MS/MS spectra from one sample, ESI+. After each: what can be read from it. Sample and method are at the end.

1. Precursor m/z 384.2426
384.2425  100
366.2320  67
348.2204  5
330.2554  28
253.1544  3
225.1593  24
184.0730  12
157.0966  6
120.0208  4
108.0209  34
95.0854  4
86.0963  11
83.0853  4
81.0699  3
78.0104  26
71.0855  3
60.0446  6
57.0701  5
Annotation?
Precursor loses H2O to 366.2320. By mass alone: 157.0966 C7H13N2O2+, 95.0854 C7H11+, 86.0963 C5H12N+, 83.0853 C6H11+, 81.0699 C6H9+, 60.0446 C2H6NO+, 57.0701 C4H9+. Formula: undetermined. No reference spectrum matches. It comes off at 824 s.

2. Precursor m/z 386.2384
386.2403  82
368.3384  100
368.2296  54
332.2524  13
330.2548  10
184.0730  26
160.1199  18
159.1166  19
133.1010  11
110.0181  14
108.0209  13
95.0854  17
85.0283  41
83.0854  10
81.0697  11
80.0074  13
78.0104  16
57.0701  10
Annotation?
By mass alone: 159.1166 C12H15+, 133.1010 C10H13+, 95.0854 C7H11+, 85.0283 C4H5O2+, 83.0854 C6H11+, 81.0697 C6H9+, 57.0701 C4H9+. Formula: undetermined. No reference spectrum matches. It comes off at 825 s.

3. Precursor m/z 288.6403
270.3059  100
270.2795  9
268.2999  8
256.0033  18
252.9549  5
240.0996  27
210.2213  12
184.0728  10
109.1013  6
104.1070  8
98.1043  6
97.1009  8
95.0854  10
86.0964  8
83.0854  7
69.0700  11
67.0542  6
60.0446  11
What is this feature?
By mass alone: 86.0964 C5H12N+, 83.0854 C6H11+, 69.0700 C5H9+, 67.0542 C5H7+, 60.0446 C2H6NO+. Formula: undetermined. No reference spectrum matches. It comes off at 825 s.

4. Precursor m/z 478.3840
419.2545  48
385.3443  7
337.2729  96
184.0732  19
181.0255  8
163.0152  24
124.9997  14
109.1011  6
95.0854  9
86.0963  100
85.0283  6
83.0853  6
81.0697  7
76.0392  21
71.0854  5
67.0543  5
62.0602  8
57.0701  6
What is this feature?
By mass alone: 109.1011 C8H13+, 95.0854 C7H11+, 86.0963 C5H12N+, 85.0283 C4H5O2+, 83.0853 C6H11+, 81.0697 C6H9+, 76.0392 C2H6NO2+, 62.0602 C2H8NO+, 57.0701 C4H9+. Formula: undetermined. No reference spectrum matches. It comes off at 826 s.

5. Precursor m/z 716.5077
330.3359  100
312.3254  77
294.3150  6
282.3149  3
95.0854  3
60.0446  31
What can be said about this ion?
Tentative formulas, best first: C42H70NO8+ (100% of fragment height). Top candidate: [M+H]+ of C42H69NO8. Assuming C42H70NO8+: fragments: 330.3359 C20H44NO2+, 312.3254 C20H42NO+, 294.3150 C20H40N+, 60.0446 C2H6NO+. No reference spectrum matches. It comes off at 827 s.

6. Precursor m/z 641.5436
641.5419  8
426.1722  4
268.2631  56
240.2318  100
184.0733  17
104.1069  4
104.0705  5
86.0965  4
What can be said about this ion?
Tentative formulas, best first: C37H73N2O6+ (67% of fragment height). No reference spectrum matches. It comes off at 829 s.

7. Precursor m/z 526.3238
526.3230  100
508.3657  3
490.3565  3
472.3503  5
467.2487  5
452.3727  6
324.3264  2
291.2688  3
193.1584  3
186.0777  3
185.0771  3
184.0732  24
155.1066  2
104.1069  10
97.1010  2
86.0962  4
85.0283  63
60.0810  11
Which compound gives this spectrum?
Tentative composition C26H50NNaO6P+. This ion alone may not settle the call. It comes off at 829 s.
Peak formulas, by exact mass: 60.0810 C3H10N+ | 85.0283 C4H5O2+ | 86.0962 C5H12N+ | 104.1069 C5H14NO+ | 193.1584 C13H21O+ | 291.2688 C20H35O+ | 526.3230 precursor

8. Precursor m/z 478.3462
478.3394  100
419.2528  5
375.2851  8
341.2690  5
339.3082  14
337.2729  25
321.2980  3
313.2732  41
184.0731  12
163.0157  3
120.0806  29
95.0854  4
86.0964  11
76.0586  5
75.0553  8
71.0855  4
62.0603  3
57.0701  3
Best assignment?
By mass alone: 120.0806 C8H10N+, 95.0854 C7H11+, 86.0964 C5H12N+, 75.0553 C2H7N2O+, 71.0855 C5H11+, 62.0603 C2H8NO+, 57.0701 C4H9+. Commonly read as 120.0806 (phenylalanine immonium), though other structures fit. Formula: undetermined. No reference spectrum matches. It comes off at 830 s.

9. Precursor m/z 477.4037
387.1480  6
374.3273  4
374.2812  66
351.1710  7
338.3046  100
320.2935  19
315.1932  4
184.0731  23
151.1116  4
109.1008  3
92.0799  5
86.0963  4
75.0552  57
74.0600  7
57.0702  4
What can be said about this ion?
Tentative composition C29H53N2O3+. It comes off at 831 s.
Peak formulas, by exact mass: 57.0702 C4H9+ | 74.0600 C3H8NO+ | 75.0552 C2H7N2O+ | 320.2935 C21H38NO+ | 338.3046 C21H40NO2+ | 374.2812 C24H38O3+•

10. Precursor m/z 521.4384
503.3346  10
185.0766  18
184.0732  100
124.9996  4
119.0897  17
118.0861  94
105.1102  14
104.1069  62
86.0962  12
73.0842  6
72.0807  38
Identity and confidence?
By mass alone: 118.0861 C5H12NO2+, 104.1069 C5H14NO+, 86.0962 C5H12N+, 72.0807 C4H10N+. Commonly read as 104.1069 (choline), though other structures fit. Formula: undetermined. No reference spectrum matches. It comes off at 831 s.

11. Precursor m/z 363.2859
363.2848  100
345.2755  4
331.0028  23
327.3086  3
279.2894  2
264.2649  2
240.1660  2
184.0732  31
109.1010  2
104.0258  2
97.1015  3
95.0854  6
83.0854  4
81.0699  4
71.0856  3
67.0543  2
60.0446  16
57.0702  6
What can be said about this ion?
Precursor loses H2O to 345.2755. By mass alone: 109.1010 C8H13+, 97.1015 C7H13+, 95.0854 C7H11+, 83.0854 C6H11+, 81.0699 C6H9+, 71.0856 C5H11+, 67.0543 C5H7+, 60.0446 C2H6NO+, 57.0702 C4H9+. Formula: undetermined. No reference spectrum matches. It comes off at 831 s.

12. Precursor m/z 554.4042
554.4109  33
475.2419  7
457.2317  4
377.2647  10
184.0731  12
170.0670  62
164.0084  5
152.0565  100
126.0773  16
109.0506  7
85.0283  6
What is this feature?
By mass alone: 109.0506 C4H5N4+, 85.0283 C4H5O2+. Formula: undetermined. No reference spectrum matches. It comes off at 832 s.

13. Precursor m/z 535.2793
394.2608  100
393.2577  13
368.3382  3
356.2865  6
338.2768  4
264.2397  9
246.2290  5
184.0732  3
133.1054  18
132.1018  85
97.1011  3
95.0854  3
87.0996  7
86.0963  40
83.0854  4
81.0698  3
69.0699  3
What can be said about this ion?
Precursor loses C2H8NO4P to 394.2608. By mass alone: 132.1018 C6H14NO2+, 86.0963 C5H12N+. Formula: undetermined. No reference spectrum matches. It comes off at 834 s.

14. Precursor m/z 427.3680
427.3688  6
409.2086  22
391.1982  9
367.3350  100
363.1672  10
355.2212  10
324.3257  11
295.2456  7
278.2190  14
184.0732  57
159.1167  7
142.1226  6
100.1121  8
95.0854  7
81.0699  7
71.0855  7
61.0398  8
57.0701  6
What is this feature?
By mass alone: 159.1167 C12H15+, 142.1226 C8H16NO+, 100.1121 C6H14N+, 95.0854 C7H11+, 81.0699 C6H9+, 71.0855 C5H11+, 57.0701 C4H9+. Formula: undetermined. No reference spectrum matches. It comes off at 836 s.

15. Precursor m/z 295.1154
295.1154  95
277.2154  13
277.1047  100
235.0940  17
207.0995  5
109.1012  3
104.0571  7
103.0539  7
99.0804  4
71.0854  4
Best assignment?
Precursor loses H2O to 277.1047, C2H4O2 to 235.0940. By mass alone: 103.0539 C8H7+. Formula: undetermined. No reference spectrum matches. It comes off at 838 s.

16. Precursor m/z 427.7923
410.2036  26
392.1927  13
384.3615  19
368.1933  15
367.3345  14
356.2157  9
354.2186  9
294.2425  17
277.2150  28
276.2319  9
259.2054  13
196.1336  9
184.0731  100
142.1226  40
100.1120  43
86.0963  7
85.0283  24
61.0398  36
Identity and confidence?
By mass alone: 142.1226 C8H16NO+, 100.1120 C6H14N+, 86.0963 C5H12N+, 85.0283 C4H5O2+. Formula: undetermined. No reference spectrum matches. It comes off at 839 s.

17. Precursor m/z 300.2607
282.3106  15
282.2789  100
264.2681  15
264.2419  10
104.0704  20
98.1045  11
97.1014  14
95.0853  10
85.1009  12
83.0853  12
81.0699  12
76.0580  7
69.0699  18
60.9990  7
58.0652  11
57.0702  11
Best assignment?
Tentative composition C18H35O3+. What was isolated is the M+1 isotope of that ion. It comes off at 839 s.

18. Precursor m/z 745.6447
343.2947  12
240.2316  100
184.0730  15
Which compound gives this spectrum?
Tentative formulas, best first: C46H85N2O5+ (100% of fragment height). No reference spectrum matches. It comes off at 840 s.

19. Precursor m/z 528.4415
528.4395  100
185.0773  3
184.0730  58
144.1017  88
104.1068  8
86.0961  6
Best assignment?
By mass alone: 144.1017 C7H14NO2+, 104.1068 C5H14NO+, 86.0961 C5H12N+. Formula: undetermined. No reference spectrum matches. It comes off at 842 s.

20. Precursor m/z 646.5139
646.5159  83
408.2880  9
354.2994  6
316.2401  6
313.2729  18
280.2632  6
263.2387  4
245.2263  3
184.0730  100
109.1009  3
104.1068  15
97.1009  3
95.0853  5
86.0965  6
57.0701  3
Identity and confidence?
Tentatively the lipid PC O-28:0 (C36H74NO7P, [M+H-H2O]+). It comes off at 843 s.
Peak formulas, by exact mass: 86.0965 C5H12N+ | 95.0853 C7H11+ | 104.1068 C5H14NO+ | 184.0730 C5H15NO4P+ | 280.2632 C18H34NO+ | 313.2729 C19H37O3+ | 354.2994 C21H40NO3+ | 408.2880 C20H43NO5P+ | 646.5159 precursor

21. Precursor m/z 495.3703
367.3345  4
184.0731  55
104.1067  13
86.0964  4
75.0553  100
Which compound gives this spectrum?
By mass alone: 104.1067 C5H14NO+, 75.0553 C2H7N2O+. Formula: undetermined. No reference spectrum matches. It comes off at 843 s.

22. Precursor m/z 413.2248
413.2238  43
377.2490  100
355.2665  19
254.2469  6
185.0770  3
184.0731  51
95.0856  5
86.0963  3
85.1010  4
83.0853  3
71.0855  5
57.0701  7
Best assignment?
Precursor loses HCl to 377.2490. By mass alone: 71.0855 C5H11+, 57.0701 C4H9+. Formula: undetermined. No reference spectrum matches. It comes off at 844 s.

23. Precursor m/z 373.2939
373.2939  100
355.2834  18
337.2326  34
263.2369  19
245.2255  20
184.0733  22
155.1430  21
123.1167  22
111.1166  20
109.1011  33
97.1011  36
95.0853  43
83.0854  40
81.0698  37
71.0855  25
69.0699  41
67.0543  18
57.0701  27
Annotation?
Precursor loses H2O to 355.2834. By mass alone: 155.1430 C10H19O+, 123.1167 C9H15+, 111.1166 C8H15+, 109.1011 C8H13+, 97.1011 C7H13+, 95.0853 C7H11+, 83.0854 C6H11+, 81.0698 C6H9+, 71.0855 C5H11+, 69.0699 C5H9+, 67.0543 C5H7+, 57.0701 C4H9+. Formula: undetermined. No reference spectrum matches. It comes off at 845 s.

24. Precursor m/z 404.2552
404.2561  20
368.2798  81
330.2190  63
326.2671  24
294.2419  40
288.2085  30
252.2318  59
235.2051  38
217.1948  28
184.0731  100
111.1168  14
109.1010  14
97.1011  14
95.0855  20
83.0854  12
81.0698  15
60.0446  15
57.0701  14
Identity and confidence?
Precursor loses HCl to 368.2798. By mass alone: 111.1168 C8H15+, 109.1010 C8H13+, 97.1011 C7H13+, 95.0855 C7H11+, 83.0854 C6H11+, 81.0698 C6H9+, 60.0446 C2H6NO+, 57.0701 C4H9+. Formula: undetermined. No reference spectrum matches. It comes off at 845 s.

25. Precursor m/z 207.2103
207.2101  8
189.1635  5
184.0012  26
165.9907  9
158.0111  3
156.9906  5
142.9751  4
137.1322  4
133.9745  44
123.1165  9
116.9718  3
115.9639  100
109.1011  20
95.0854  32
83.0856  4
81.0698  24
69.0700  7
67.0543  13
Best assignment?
Ion formula C15H27+; adduct and structure open. Much of the strong signal is not assigned to this ion. It comes off at 846 s.

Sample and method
Organism: Homo sapiens
Method: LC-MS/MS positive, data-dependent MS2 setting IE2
Material: vaginal fluid
Study: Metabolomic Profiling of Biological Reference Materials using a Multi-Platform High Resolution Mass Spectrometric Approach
